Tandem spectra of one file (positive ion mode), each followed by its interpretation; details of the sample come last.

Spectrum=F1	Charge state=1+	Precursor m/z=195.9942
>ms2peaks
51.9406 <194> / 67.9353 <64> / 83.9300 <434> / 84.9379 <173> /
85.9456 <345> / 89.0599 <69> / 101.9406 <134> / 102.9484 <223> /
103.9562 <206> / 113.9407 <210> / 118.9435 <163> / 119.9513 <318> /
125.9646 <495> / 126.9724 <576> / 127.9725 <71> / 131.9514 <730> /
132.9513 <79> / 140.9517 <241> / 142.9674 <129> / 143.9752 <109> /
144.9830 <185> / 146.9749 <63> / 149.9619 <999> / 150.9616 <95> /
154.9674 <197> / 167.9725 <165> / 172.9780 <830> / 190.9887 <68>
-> Likely inorganic or metal-containing ion. Estimated probability 0.80. tR 8.3 min.

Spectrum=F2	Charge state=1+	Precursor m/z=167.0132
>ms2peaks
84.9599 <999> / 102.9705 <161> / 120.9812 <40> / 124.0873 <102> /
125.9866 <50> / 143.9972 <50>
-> Likely inorganic or metal-containing ion. Estimated probability 0.80. tR 8.4 min.

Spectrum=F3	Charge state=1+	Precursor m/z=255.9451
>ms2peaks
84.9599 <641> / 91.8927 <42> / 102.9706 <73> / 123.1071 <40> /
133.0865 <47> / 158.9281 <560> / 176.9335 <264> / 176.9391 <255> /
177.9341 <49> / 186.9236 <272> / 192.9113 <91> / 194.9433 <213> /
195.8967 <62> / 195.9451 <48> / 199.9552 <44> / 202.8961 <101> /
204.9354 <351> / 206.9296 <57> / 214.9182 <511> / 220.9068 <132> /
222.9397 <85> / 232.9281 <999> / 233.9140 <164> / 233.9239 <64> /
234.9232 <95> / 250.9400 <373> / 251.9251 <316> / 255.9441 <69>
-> Likely inorganic or metal-containing ion. Estimated probability 0.80. tR 8.4 min.

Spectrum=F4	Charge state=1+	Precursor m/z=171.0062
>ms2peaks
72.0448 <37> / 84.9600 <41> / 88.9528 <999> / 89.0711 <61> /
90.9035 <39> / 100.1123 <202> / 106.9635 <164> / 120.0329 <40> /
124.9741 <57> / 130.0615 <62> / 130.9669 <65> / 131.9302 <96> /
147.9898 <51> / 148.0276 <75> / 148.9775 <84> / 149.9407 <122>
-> Likely inorganic or metal-containing ion. Estimated probability 0.80. tR 8.4 min.

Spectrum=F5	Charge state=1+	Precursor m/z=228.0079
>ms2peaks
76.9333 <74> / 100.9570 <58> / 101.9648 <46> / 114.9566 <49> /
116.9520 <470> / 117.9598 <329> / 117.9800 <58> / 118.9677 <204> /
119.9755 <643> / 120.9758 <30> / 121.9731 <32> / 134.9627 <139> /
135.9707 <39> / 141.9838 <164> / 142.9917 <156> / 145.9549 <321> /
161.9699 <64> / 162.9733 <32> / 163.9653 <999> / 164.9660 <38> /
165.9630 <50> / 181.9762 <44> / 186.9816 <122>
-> Likely inorganic or metal-containing ion. Estimated probability 0.80. tR 8.4 min.

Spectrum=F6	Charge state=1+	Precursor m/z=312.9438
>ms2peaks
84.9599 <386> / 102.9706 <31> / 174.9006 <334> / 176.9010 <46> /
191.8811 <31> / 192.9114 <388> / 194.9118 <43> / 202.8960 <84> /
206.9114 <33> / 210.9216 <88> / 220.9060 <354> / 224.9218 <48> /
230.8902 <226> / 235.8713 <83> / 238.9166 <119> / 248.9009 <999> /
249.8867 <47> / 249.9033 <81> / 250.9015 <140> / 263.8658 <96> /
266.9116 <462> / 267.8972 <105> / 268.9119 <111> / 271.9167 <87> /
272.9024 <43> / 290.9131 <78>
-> Likely inorganic or metal-containing ion. Estimated probability 0.80. tR 8.4 min.

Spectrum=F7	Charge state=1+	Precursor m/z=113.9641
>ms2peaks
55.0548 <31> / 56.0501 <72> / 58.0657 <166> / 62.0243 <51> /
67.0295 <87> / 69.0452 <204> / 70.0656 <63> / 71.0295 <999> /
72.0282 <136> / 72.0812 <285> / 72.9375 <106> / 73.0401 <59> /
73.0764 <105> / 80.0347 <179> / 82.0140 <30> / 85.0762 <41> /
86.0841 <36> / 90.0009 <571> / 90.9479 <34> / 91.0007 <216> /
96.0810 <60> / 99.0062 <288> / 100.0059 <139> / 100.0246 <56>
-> No formula scored well. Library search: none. tR 8.3 min.

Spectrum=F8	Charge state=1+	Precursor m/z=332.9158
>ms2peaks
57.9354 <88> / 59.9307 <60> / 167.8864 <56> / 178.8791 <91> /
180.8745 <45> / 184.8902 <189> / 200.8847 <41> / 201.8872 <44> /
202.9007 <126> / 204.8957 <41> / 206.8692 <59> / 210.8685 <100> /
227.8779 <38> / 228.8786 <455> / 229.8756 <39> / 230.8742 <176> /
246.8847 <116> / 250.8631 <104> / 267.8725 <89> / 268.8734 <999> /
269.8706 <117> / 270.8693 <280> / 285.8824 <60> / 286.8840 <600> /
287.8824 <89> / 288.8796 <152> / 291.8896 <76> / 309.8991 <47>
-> Likely inorganic or metal-containing ion. Estimated probability 0.80. tR 8.4 min.

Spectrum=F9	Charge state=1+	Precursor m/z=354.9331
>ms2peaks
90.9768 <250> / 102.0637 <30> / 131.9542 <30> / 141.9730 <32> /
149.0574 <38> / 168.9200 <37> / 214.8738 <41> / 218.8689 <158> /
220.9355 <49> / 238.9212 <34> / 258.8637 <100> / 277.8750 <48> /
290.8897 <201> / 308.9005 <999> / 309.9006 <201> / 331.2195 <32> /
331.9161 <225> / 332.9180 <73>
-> Likely inorganic or metal-containing ion. Estimated probability 0.80. tR 8.3 min.

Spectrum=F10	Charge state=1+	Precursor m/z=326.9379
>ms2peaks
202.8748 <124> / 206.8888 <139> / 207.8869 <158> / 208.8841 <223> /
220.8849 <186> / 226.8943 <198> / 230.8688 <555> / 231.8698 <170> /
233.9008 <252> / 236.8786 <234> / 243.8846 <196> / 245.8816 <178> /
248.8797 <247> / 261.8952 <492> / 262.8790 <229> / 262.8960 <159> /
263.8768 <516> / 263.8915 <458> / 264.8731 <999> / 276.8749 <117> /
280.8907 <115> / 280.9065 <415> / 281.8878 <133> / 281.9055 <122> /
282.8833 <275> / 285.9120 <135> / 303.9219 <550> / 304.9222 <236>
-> Likely inorganic or metal-containing ion. Estimated probability 0.80. tR 8.4 min.

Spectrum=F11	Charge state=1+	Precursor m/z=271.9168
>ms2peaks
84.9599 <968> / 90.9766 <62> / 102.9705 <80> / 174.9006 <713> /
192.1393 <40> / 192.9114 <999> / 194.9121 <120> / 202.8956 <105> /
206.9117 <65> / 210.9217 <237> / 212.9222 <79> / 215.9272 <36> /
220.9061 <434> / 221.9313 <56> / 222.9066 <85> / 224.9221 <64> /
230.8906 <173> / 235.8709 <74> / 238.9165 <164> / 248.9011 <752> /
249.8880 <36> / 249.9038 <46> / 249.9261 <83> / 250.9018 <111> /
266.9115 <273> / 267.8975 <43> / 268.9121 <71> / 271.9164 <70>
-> Likely inorganic or metal-containing ion. Estimated probability 0.80. tR 8.4 min.

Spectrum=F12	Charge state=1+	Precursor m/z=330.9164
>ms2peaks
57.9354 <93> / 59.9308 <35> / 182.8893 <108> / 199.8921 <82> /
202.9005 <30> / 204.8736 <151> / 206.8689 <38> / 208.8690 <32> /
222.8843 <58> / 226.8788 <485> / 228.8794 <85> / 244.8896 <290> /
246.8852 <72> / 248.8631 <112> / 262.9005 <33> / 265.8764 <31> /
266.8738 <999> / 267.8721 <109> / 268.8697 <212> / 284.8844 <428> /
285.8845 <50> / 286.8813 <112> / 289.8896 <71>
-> Likely inorganic or metal-containing ion. Estimated probability 0.80. tR 8.4 min.

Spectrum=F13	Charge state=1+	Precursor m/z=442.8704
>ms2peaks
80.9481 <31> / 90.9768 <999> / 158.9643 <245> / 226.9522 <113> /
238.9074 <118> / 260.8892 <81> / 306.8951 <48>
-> Likely inorganic or metal-containing ion. Estimated probability 0.80. tR 8.3 min.

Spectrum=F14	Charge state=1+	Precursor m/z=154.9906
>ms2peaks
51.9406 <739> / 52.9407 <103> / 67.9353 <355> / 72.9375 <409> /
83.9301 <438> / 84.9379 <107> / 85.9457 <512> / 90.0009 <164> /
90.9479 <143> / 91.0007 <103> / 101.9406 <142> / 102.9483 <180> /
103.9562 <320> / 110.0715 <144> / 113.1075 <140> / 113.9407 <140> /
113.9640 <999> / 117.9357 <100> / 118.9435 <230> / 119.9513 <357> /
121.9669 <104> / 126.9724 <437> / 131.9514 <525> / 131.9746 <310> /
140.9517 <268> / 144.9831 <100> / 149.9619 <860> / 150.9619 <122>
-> Likely inorganic or metal-containing ion. Estimated probability 0.80. tR 8.3 min.

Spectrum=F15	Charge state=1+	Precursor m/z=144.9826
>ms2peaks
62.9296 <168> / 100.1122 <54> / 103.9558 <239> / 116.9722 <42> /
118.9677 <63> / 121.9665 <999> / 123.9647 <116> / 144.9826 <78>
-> Likely inorganic or metal-containing ion. Estimated probability 0.80. tR 8.3 min.

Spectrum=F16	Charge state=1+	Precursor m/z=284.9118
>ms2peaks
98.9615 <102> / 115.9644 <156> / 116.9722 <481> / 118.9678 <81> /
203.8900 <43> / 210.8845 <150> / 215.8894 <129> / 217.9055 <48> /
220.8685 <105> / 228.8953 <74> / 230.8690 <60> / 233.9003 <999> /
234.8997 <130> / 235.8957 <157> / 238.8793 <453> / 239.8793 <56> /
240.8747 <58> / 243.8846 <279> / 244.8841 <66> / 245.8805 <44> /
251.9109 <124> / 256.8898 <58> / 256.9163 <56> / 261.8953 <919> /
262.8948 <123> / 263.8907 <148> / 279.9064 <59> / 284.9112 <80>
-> Likely inorganic or metal-containing ion. Estimated probability 0.80. tR 8.3 min.

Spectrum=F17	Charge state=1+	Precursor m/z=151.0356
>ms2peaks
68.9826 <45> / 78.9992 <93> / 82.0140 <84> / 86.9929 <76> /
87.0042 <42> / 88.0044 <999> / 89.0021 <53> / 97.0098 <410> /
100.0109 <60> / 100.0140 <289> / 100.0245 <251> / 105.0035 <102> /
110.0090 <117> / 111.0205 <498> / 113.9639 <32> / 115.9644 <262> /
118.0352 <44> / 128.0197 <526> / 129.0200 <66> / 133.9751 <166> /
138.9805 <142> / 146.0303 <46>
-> Likely magnesium adduct ion: MgC5H7N2O2+. A better scan would help confirm this. Estimated probability 0.77. tR 8.3 min.

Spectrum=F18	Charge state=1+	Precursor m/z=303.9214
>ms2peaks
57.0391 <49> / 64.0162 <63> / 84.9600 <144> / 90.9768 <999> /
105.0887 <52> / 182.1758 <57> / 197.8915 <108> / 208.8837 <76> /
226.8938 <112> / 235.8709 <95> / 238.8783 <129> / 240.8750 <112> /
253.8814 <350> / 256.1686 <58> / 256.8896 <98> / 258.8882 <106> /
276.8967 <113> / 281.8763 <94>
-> Likely inorganic or metal-containing ion. Estimated probability 0.80. tR 8.4 min.

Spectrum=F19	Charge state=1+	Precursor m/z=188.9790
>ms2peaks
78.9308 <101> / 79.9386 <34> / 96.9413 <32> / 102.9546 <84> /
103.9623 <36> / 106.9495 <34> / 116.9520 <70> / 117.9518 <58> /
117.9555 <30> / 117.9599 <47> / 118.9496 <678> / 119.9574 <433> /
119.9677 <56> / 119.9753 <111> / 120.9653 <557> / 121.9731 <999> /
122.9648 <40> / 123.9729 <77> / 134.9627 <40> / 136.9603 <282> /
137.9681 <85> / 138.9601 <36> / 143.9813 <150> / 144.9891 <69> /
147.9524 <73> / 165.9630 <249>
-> Likely inorganic or metal-containing ion. Estimated probability 0.80. tR 8.4 min.

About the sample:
Source: Homo sapiens
Mass spectrometer: Q Exactive
Material: serum
Project: U19 T1000 Serum Untargeted Metabolomics
